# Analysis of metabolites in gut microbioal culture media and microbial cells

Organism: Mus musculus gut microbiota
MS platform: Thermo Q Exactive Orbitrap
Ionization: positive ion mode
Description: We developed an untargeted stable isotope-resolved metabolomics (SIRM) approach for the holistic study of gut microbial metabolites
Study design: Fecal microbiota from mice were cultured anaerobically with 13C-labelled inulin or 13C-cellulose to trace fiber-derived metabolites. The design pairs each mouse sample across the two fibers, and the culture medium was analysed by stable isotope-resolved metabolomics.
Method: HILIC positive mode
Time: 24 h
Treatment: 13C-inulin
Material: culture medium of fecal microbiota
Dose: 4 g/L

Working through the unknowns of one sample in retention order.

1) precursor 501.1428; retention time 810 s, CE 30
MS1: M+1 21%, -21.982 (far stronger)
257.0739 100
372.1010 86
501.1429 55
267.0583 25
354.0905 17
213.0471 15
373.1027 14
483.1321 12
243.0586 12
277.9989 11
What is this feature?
C17H26N4NaO12+; most likely C17H26N4O12 as [M+Na]+. No structure assigned. This ion alone may not settle the call. (p = 0.83).
Fragment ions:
- 501.1429: precursor
- 483.1321: C17H24N4NaO11+ loss of H2O
- 372.1010: C12H19N3NaO9+
- 354.0905: C12H17N3NaO8+
- 243.0586: C7H12N2NaO6+

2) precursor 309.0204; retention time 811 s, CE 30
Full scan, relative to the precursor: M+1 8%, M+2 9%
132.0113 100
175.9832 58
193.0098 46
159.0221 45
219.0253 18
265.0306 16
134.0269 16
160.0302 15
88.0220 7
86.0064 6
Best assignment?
C9H13N2O6S2+; most likely C9H12N2O6S2 as [M+H]+. No structure assigned. (p = 0.86).
Fragment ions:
- 265.0306: C8H13N2O4S2+ loss of CO2
- 219.0253: C7H11N2O2S2+ loss of C2H2O4
- 193.0098: C5H9N2O2S2+
- 175.9832: C5H6NO2S2+
- 159.0221: C5H7N2O2S+
- 134.0269: C4H8NO2S+
- 132.0113: C4H6NO2S+
- 88.0220: C3H6NS+
- 86.0064: C3H4NS+

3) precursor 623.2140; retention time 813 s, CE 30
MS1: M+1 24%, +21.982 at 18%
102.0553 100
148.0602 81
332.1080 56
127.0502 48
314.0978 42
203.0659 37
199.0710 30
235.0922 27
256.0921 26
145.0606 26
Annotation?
Small ions: 145.0606 C5H9N2O3+, 127.0502 C5H7N2O2+, 102.0553 C4H8NO2+.

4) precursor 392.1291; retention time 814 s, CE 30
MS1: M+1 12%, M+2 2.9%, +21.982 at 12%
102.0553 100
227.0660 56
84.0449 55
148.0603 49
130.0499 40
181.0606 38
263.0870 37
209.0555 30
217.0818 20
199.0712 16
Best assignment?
[M+H]+ of C14H21N3O10; a weak lead is Asp-Glu-Glu, NC(CC(=O)O)C(=O)NC(CCC(=O)O)C(=O)NC(CCC(=O)O)C(=O)O or something close to it. (p = 0.50).
Fragment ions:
- 263.0870: C9H15N2O7+
- 227.0660: C9H11N2O5+
- 217.0818: C8H13N2O5+
- 209.0555: C9H9N2O4+
- 199.0712: C8H11N2O4+
- 181.0606: C8H9N2O3+
- 148.0603: C5H10NO4+
- 130.0499: C5H8NO3+
- 102.0553: C4H8NO2+
- 84.0449: C4H6NO+
Structure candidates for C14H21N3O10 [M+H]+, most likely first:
- Asp-Glu-Glu, NC(CC(=O)O)C(=O)NC(CCC(=O)O)C(=O)NC(CCC(=O)O)C(=O)O, p=28%
- not listed, p=72%

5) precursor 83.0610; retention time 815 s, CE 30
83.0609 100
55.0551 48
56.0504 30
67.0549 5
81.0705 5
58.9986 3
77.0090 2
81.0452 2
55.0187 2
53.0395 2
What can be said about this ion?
Losses from the precursor: HCN to 56.0504.

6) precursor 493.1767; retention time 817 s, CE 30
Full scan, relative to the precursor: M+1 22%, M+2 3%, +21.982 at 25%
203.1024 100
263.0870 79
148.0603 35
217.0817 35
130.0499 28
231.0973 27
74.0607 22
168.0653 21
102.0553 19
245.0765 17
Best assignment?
C18H29N4O12+; most likely C18H28N4O12 as [M+H]+. No structure assigned. (p = 0.88).
Fragment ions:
- 263.0870: C9H15N2O7+
- 245.0765: C9H13N2O6+
- 231.0973: C9H15N2O5+
- 217.0817: C8H13N2O5+
- 203.1024: C8H15N2O4+
- 168.0653: C8H10NO3+
- 148.0603: C5H10NO4+
- 130.0499: C5H8NO3+
- 102.0553: C4H8NO2+
- 74.0607: C3H8NO+
Structure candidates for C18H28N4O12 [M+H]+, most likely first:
- CC(O)C(N)C(=O)NC(CCC(=O)O)C(=O)NC(CC(=O)O)C(=O)NC(CCC(=O)O)C(=O)O (in silico), p=12%
- not listed, p=88%

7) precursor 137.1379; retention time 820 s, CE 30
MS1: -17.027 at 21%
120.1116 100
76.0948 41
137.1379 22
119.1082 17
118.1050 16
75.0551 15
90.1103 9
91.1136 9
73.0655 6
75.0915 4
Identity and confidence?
Losses from the precursor: NH3 to 120.1116.

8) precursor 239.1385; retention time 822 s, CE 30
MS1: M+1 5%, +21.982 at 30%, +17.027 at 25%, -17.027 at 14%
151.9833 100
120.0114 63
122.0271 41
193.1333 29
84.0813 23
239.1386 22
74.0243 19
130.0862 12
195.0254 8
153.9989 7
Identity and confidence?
The ion is C12H19N2O3+. This scan alone may not settle the call. Some main peaks are unassigned, so the spectrum may be mixed.

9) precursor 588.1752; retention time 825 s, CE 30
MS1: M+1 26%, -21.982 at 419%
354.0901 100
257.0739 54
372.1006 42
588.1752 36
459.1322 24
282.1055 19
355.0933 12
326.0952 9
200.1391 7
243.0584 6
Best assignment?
Tentative composition C20H31N5NaO14+. (p = 0.58).
Fragment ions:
- 588.1752: precursor
- 459.1322: C15H24N4NaO11+
- 243.0584: C7H12N2NaO6+
- 200.1391: C9H18N3O2+

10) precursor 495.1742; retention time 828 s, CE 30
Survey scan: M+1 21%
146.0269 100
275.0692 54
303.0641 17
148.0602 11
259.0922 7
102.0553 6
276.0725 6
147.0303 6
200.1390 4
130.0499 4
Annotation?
Formula candidates: C18H31N4O10S+, score 0.09. Small ions: 102.0553 C4H8NO2+.

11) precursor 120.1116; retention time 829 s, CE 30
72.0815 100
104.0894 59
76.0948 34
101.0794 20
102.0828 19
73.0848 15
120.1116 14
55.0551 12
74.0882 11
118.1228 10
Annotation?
No confident match or formula. The spectrum may be mixed.

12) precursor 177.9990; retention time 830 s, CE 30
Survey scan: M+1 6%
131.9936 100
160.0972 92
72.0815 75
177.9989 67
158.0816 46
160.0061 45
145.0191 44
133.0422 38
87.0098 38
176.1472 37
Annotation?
Tentative composition C5H8NO2S2+. Some main peaks are unassigned, so the spectrum may be mixed.

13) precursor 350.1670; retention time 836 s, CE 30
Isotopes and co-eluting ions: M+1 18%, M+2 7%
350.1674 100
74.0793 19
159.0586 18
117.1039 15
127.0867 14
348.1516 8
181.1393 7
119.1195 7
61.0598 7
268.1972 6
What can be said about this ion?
Small ions: 127.0867 C6H11N2O+.

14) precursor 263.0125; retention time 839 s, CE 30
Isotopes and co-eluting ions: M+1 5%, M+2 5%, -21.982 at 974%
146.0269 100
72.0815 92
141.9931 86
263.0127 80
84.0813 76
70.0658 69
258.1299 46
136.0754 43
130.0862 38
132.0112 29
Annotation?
Likely Cystine, NC(CSSCC(N)C(=O)O)C(=O)O (C6H12N2O4S2, [M+Na]+). Likely class: Carboxylic acids and derivatives. This ion alone may not settle the call. (p = 0.85).
Fragment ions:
- 263.0127: precursor
- 146.0269: C5H8NO2S+
- 141.9931: C3H5NNaO2S+
- 132.0112: C4H6NO2S+
- 130.0862: C6H12NO2+
- 84.0813: C5H10N+
- 72.0815: C4H10N+
- 70.0658: C4H8N+

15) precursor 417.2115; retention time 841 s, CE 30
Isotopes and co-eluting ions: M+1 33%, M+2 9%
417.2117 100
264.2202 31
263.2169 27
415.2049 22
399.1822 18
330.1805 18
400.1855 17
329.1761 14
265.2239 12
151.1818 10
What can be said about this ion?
Losses from the precursor: NH3 to 400.1855.

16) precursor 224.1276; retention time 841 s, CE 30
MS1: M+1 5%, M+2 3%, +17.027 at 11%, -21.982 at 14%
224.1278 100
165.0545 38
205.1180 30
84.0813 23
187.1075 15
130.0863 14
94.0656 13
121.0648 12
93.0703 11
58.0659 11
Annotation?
Tentative composition C12H18NO3+. (p = 0.83).
Fragment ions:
- 224.1278: precursor
- 165.0545: C9H9O3+ loss of C3H9N
- 130.0863: C6H12NO2+ loss of C6H6O
- 121.0648: C8H9O+
- 94.0656: C6H8N+
- 93.0703: C7H9+
- 84.0813: C5H10N+
- 58.0659: C3H8N+

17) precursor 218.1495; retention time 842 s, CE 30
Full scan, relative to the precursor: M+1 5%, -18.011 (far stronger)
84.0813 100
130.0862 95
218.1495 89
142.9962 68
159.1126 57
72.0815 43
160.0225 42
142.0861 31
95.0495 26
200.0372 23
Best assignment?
Tentative composition C9H20N3O3+. This ion alone may not settle the call. (p = 0.89).
Fragment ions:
- 218.1495: precursor
- 159.1126: C7H15N2O2+ loss of C2H5NO
- 142.0861: C7H12NO2+ loss of C2H8N2O
- 130.0862: C6H12NO2+ loss of C3H8N2O
- 95.0495: C6H7O+
- 84.0813: C5H10N+
- 72.0815: C4H10N+

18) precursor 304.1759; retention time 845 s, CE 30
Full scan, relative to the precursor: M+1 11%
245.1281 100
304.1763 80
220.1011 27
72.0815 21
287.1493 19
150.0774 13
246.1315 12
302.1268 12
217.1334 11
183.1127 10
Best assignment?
Tentative composition C14H26NO6+. The call may need more than this one scan.

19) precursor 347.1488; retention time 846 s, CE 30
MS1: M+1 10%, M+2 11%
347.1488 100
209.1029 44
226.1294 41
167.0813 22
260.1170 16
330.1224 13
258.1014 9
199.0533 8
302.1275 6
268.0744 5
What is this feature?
C12H23N6O4S+; most likely C12H22N6O4S as [M+H]+. No structure assigned. (p = 0.78).
Fragment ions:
- 347.1488: precursor
- 330.1224: C12H20N5O4S+ loss of NH3
- 302.1275: C11H20N5O3S+ loss of CH3NO
- 268.0744: C11H14N3O3S+ loss of CH9N3O
- 260.1170: C9H18N5O2S+ loss of C3H5NO2
- 258.1014: C9H16N5O2S+ loss of C3H7NO2
- 226.1294: C9H16N5O2+
- 209.1029: C9H13N4O2+
- 199.0533: C8H11N2O2S+
- 167.0813: C8H11N2O2+

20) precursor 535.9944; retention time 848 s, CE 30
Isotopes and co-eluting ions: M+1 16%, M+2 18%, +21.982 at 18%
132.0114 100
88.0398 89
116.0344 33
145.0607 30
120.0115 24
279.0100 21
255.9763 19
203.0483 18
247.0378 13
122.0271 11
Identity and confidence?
Small ions: 145.0607 C5H9N2O3+, 116.0344 C4H6NO3+, 88.0398 C3H6NO2+.

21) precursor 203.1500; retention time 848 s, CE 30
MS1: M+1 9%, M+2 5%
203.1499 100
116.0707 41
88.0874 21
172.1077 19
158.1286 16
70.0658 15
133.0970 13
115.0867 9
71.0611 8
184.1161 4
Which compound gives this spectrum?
Tentatively Symmetric dimethylarginine, CN=C(NC)NCCCC(N)C(=O)O (C8H18N4O2, [M+H]+). Likely class: Carboxylic acids and derivatives. (p = 0.52).
Fragment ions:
- 172.1077: C7H14N3O2+ loss of CH5N
- 158.1286: C7H16N3O+ loss of CH3NO
- 133.0970: C5H13N2O2+ loss of C3H6N2
- 116.0707: C5H10NO2+ loss of C3H9N3
- 115.0867: C5H11N2O+ loss of C3H8N2O
- 88.0874: C3H10N3+
- 71.0611: C3H7N2+
- 70.0658: C4H8N+
Structure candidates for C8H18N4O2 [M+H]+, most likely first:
- Symmetric dimethylarginine, CN=C(NC)NCCCC(N)C(=O)O, p=52%
- N,N-dimethylarginine, [H]N=C(NCCCC(N)C(=O)O)N(C)C, p=12%
- not listed, p=36%

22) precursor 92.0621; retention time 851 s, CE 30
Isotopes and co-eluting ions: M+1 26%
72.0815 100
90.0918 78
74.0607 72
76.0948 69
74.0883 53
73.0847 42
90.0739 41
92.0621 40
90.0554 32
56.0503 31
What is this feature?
Unknown.

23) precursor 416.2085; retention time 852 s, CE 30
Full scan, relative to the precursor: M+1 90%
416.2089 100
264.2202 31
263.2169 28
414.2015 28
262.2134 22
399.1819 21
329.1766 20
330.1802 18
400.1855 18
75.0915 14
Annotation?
Losses from the precursor: NH3 to 399.1819. Small ions: 75.0915 C3H11N2+.

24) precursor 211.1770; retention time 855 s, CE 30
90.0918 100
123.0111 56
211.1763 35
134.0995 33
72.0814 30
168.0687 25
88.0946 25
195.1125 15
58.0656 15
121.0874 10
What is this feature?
Small ions: 90.0918 C4H12NO+, 72.0814 C4H10N+, 58.0656 C3H8N+.

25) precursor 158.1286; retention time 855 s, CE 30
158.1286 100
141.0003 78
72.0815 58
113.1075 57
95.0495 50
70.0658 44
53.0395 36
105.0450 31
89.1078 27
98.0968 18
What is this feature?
Tentative composition C7H16N3O+. (p = 0.65) The spectrum may be mixed.
Fragment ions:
- 158.1286: precursor
- 113.1075: C6H13N2+ loss of CH3NO
- 98.0968: C6H12N+ loss of CH4N2O
- 89.1078: C4H13N2+ loss of C3H3NO
- 72.0815: C4H10N+ loss of C3H6N2O
- 70.0658: C4H8N+ loss of C3H8N2O
- 53.0395: C4H5+

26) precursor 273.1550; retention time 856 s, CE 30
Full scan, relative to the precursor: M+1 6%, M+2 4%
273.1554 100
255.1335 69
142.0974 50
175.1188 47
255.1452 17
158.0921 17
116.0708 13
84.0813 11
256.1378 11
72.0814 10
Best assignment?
Losses from the precursor: H2O to 255.1452. Small ions: 158.0921 C6H12N3O2+, 142.0974 C6H12N3O+, 116.0708 C5H10NO2+, 84.0813 C5H10N+, 72.0814 C4H10N+. Commonly read as 84.0813 (lysine or pipecolate immonium), though other structures fit.

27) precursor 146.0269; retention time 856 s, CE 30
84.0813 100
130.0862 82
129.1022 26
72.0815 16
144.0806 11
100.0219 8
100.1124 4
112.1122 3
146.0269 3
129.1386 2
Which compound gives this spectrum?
The ion is C5H8NO2S+. This scan alone may not settle the call. Some main peaks are unassigned, so the spectrum may be mixed. The spectrum may be mixed.

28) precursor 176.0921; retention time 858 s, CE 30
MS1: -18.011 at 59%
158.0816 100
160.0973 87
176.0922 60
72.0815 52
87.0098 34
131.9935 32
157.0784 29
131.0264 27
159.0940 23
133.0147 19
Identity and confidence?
C7H14NO4+; most likely C7H13NO4 as [M+H]+. No structure assigned.

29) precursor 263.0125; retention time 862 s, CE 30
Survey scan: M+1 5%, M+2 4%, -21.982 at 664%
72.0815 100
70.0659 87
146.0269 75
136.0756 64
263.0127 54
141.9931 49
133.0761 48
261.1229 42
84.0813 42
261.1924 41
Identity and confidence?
[M+Na]+ of C6H12N2O4S2; a weak lead is Cystine, NC(CSSCC(N)C(=O)O)C(=O)O or something close to it. Likely class: Carboxylic acids and derivatives. This ion alone may not settle the call. (p = 0.69).
Fragment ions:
- 263.0127: precursor
- 146.0269: C5H8NO2S+
- 141.9931: C3H5NNaO2S+
- 84.0813: C5H10N+
- 72.0815: C4H10N+
- 70.0659: C4H8N+

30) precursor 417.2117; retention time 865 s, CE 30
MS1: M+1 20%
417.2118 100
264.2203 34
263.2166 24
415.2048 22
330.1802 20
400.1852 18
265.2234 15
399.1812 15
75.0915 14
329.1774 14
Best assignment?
Losses from the precursor: NH3 to 400.1852. Small ions: 75.0915 C3H11N2+.

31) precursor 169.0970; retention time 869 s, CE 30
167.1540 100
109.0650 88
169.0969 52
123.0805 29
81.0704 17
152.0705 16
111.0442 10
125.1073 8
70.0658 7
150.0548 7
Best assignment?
The ion is C8H13N2O2+. May be an in-source fragment. (p = 0.99) The spectrum may be mixed.
Fragment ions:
- 169.0969: precursor
- 152.0705: C8H10NO2+ loss of NH3
- 125.1073: C7H13N2+ loss of CO2
- 111.0442: C6H7O2+ loss of C2H6N2
- 109.0650: C7H9O+ loss of CH4N2O
- 81.0704: C6H9+ loss of C2H4N2O2
- 70.0658: C4H8N+ loss of C4H5NO2

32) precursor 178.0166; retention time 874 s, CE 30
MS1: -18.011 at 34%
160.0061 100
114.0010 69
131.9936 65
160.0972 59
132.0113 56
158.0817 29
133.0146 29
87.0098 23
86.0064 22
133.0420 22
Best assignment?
Tentative composition C5H8NO4S+.

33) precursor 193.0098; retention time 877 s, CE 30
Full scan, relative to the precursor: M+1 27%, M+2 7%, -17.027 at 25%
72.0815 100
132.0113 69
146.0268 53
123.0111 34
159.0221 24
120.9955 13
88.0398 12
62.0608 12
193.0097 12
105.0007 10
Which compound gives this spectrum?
Losses from the precursor: H2S to 159.0221.

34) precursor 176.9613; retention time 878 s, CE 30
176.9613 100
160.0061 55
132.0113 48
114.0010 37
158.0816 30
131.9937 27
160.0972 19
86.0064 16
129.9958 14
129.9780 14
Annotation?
Unknown. The spectrum may be mixed.
